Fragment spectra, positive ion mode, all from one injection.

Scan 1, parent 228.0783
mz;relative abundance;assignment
105.070;90;C8H9+ (C3H6ClNO2 lost)
132.081;48;C9H10N+ (C2H5ClO2 lost)
133.065;42;C9H9O+ (C2H6ClNO lost)
150.091;50;C9H12NO+ (C2H3ClO lost)
151.075;21;
165.091;47;C10H13O2+ (CH2ClN lost)
168.057;1000;C9H11ClN+ (C2H4O2 lost)
169.041;634;C9H10ClO+ (C2H5NO lost)
186.068;137;C9H13ClNO+ (C2H2O lost)
210.068;195;C11H13ClNO+ (H2O lost)
211.096;29;
228.078;69;precursor
Annotation: Ion C11H15ClNO2+, likely [M+H]+ of C11H14ClNO2; structure open. (p = 0.78). RT 4.6 min.

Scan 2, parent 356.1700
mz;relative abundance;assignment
215.107;199;C14H15O2+ (C3H11NO5 lost)
229.122;316;C15H17O2+ (C2H9NO5 lost)
247.133;201;C15H19O3+ (C2H7NO4 lost)
257.117;362;C16H17O3+ (CH9NO4 lost)
261.113;187;C15H17O4+ (C2H9NO3 lost)
275.128;675;C16H19O4+ (CH7NO3 lost)
293.139;366;C16H21O5+ (CH5NO2 lost)
303.123;573;C17H19O5+ (2 H2O + NH3 lost)
303.159;1000;
321.097;287;
321.134;927;C17H21O6+ (H2O + NH3 lost)
321.170;244;
339.107;211;
339.144;657;C17H23O7+ (NH3 lost)
Annotation: Ion C17H26NO7+, likely [M+NH4]+ of C17H22O7; structure open. (p = 0.96). RT 4.5 min.

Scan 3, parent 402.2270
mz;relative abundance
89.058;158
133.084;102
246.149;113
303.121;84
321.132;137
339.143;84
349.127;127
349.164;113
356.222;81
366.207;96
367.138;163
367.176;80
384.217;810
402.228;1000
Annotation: Neutral losses: H2O to 384.217, 2 H2O to 366.207, CH2O2 to 356.222. Tentative formulas, best first: C23H32NO5+ (32% of fragment height). The first would be C23H31NO5 as [M+H]+. If C23H32NO5+: fragment formulas: 384.217 C23H30NO4+, 366.207 C23H28NO3+, 356.222 C22H30NO3+, 246.149 C15H20NO2+. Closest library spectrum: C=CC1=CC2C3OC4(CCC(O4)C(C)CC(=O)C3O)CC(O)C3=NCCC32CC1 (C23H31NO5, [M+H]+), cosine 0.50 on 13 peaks; too weak to name it. RT 5.0 min.

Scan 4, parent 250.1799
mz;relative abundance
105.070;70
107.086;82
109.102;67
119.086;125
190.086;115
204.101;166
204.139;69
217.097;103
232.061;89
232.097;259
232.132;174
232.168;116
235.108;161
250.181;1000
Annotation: Best ion formula, uncertain: C15H24NO2+. RT 4.6 min.

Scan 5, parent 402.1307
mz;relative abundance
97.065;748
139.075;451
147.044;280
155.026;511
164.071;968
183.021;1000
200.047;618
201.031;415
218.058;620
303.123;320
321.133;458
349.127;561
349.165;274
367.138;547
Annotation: Tentative formulas, best first: C17H25NO8P+ (81% of fragment height). The first would be C17H24NO8P as [M+H]+. If C17H25NO8P+: fragment formulas: 303.123 C17H19O5+, 218.058 C8H13NO4P+, 201.031 C8H10O4P+, 200.047 C8H11NO3P+, 183.021 C8H8O3P+, 164.071 C9H10NO2+, 147.044 C9H7O2+, 139.075 C8H11O2+, 97.065 C6H9O+. RT 4.7 min.

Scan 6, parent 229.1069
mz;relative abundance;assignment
83.050;111;C5H7O+ (C6H10O4 lost)
101.060;922;C5H9O2+ (C6H8O3 lost)
105.034;403;C7H5O+ (C4H12O4 lost)
111.044;269;C6H7O2+ (C5H10O3 lost)
123.081;87;C8H11O+ (C3H6O4 lost)
129.055;160;C6H9O3+ (C5H8O2 lost)
133.101;99;C10H13+ (CH4O5 lost)
147.117;114;
151.039;1000;C8H7O3+ (C3H10O2 lost)
165.127;113;
183.117;101;
183.138;100;
193.122;101;
211.132;91;
Annotation: Ion C11H17O5+, likely [M+H]+ of C11H16O5; structure open. (p = 0.84). RT 5.8 min.

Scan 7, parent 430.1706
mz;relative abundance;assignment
87.045;92;C4H7O2+
89.060;192;C4H9O2+
103.039;160;C4H7O3+
133.086;112;C6H13O3+
145.101;119;C11H13+
173.096;110;C12H13O+
191.107;1000;C12H15O2+
219.102;180;C13H15O3+
331.153;132;
349.164;118;
359.149;104;
377.160;176;
395.132;167;
395.170;159;
Annotation: Best ion formula, uncertain: C19H28NO10+. (p = 0.72). RT 5.3 min.

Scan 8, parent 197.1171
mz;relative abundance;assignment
83.050;60;C5H7O+ (C6H10O2 lost)
95.050;72;C6H7O+ (C5H10O2 lost)
95.086;64;C7H11+ (C4H6O3 lost)
107.086;136;C8H11+ (C3H6O3 lost)
109.101;189;C8H13+ (C3H4O3 lost)
125.096;74;C8H13O+ (C3H4O2 lost)
133.101;120;C10H13+ (CH2O2 + H2O lost)
137.096;120;C9H13O+ (C2H4O2 lost)
151.112;125;C10H15O+ (CH2O2 lost)
155.107;467;C9H15O2+ (C2H2O lost)
161.096;71;C11H13O+ (2 H2O lost)
179.016;1000;
179.107;211;C11H15O2+ (H2O lost)
197.117;253;precursor
Annotation: [M+H]+ of C11H16O3; best candidate, uncertain: Loliolide, CC1(C)CC(O)CC2(C)OC(=O)C=C12. (p = 0.51). RT 5.2 min.
Possible structures for C11H16O3 [M+H]+ (probability): Loliolide, CC1(C)CC(O)CC2(C)OC(=O)C=C12: 51% | 2-acetyl-4,4,6-trimethylcyclohexane-1,3-dione, CC(=O)C1C(=O)C(C)CC(C)(C)C1=O: 3% | none of these: 46%

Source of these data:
Source given for the study: environmental samples
MS platform: Q Exactive
Depth (m): 10
Material: seawater dissolved organic matter
Setting: nearshore
Method: C18 reverse phase, Q Exactive
Extract: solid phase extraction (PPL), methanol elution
Title: DOM samples from Aruba 2019
Repository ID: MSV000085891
